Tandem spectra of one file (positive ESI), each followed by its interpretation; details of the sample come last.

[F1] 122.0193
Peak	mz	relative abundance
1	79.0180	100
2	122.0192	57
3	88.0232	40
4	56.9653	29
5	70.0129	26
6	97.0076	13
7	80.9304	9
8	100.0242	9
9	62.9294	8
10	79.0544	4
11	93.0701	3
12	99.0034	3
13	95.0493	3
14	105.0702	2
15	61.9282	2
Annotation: Likely inorganic or metal-containing ion. A better scan would help confirm this. Retention 237 s.

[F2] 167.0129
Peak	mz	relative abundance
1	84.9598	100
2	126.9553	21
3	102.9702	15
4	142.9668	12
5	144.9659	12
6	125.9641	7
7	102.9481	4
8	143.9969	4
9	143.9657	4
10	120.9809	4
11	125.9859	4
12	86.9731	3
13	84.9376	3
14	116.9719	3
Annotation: Likely inorganic or metal-containing ion. Retention 239 s.

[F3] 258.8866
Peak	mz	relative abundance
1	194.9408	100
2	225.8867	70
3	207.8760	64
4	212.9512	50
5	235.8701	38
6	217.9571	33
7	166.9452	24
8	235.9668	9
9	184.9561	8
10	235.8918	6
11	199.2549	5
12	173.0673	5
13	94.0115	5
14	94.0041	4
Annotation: Likely inorganic or metal-containing ion. Retention 241 s.

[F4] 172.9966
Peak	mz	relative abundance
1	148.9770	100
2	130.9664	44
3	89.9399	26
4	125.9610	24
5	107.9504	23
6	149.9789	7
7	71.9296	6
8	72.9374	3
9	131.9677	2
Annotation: Likely inorganic or metal-containing ion. Retention 238 s.

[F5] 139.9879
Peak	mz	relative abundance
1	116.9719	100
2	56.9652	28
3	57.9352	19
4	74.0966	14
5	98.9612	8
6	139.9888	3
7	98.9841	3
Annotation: Likely inorganic or metal-containing ion. Retention 246 s.

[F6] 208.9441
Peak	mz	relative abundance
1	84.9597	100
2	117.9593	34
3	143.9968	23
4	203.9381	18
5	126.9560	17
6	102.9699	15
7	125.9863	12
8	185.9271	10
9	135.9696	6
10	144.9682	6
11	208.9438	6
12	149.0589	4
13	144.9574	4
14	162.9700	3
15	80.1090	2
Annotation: Likely inorganic or metal-containing ion. Retention 250 s.

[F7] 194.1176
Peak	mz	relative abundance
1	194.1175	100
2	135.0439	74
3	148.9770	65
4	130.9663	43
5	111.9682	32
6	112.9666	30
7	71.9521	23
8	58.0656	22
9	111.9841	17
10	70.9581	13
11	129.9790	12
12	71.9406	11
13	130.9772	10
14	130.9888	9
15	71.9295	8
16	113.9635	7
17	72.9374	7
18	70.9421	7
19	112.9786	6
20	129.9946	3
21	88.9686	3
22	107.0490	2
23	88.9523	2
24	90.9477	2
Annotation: [M]+ of C11H16NO2; best candidate, uncertain: (4-carboxyphenyl)methyl-trimethylazanium, C[N+](C)(C)Cc1ccc(C(=O)O)cc1. Much of the strong signal is not assigned to this ion. Retention 234 s.

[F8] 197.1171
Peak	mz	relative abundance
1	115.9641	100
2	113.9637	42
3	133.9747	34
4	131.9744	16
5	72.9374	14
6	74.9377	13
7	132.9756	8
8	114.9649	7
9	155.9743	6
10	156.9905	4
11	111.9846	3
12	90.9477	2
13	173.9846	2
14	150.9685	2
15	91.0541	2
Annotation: Likely inorganic or metal-containing ion. Retention 249 s.

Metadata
Sample origin: Mus musculus
MS platform: Q Exactive
Sample metadata: extract: methanol-water (1:1); sex: female; material: uterus; method: C18 reverse phase, positive ESI, Q Exactive
Project: ABX 3D Mouse Plates 17-21
Tags: Antibiotics, mouse models
